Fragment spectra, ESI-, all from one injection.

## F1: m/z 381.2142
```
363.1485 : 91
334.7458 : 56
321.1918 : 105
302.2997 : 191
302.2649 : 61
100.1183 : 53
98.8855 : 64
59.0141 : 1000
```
Precursor loses C2H4O2 to 321.1918. Ranked ion formulas (unconfirmed): C17H33O9-, score 0.76. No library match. Eluted at 16.5 min. Energy setting: 40.

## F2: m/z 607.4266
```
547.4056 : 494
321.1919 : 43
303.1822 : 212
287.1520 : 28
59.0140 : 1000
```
Precursor loses C2H4O2 to 547.4056. Formula: undetermined. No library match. Eluted at 16.4 min. Energy setting: 40.

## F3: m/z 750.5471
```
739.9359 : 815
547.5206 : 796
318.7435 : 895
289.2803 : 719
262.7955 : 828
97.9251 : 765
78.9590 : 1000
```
The ion is C43H77NO7P-. A better scan would help confirm this. Some main peaks are unassigned, so the spectrum may be mixed. Eluted at 16.4 min. Energy setting: 40.

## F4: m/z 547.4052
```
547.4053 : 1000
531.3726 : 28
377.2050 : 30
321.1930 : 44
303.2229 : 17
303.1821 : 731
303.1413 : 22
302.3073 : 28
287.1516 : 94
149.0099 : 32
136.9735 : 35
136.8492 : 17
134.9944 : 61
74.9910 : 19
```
Ranked ion formulas (unconfirmed): C30H59O6S-, score 0.49. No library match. Eluted at 16.4 min. Energy setting: 40.

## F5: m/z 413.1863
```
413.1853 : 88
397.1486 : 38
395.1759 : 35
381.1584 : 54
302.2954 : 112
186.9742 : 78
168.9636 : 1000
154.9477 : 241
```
Ranked ion formulas (unconfirmed): C17H33O9S-, score 0.24. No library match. Eluted at 16.4 min. Energy setting: 40.

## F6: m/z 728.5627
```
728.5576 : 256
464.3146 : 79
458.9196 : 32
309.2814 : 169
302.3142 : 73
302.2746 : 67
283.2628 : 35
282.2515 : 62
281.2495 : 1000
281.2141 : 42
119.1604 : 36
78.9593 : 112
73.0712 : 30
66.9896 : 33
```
Ion C41H79NO7P-, likely [M-H]- of C41H80NO7P; structure open. Likely class: Glycerophospholipids. Confidence 0.89. Eluted at 16.5 min. Energy setting: 40.

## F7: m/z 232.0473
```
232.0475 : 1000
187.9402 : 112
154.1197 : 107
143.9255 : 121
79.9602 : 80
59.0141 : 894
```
Ion formula probably C8H10NO7-. A better scan would help confirm this. Confidence 0.73. Eluted at 16.5 min. Energy setting: 40.
Ranked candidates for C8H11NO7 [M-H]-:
- 14% 2,3-diacetyloxy-4-amino-4-oxobutanoic acid, CC(=O)OC(C(N)=O)C(OC(C)=O)C(=O)O
- 3% CC(=O)OC1COC2C(O[N+](=O)[O-])COC12
- 83% none of these

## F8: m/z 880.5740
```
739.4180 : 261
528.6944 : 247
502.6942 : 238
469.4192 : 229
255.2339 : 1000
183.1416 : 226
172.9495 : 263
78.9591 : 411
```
Ion formula probably C48H83NO11P-. A better scan would help confirm this. Confidence 0.73. Eluted at 16.4 min. Energy setting: 40.

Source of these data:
Source: Mus musculus
Mass spectrometer: Thermo Q Exactive HF hybrid Orbitrap
Study design: Metabolomics of the anterior cingulate cortex of two autism mouse models (Shank3b knockout and FMR1 knockout) compared with their wild-type controls. The design has four mice per genotype plus pooled QC runs.
Run details: material: anterior cingulate cortex; genotype: FMR1 knockout; chromatography: Reversed phase; Thermo Hypersil GOLD aQ (100 x 2.1mm,1.9um); sample source: Anterior Cingulate Cortex; treatment: KO
Title: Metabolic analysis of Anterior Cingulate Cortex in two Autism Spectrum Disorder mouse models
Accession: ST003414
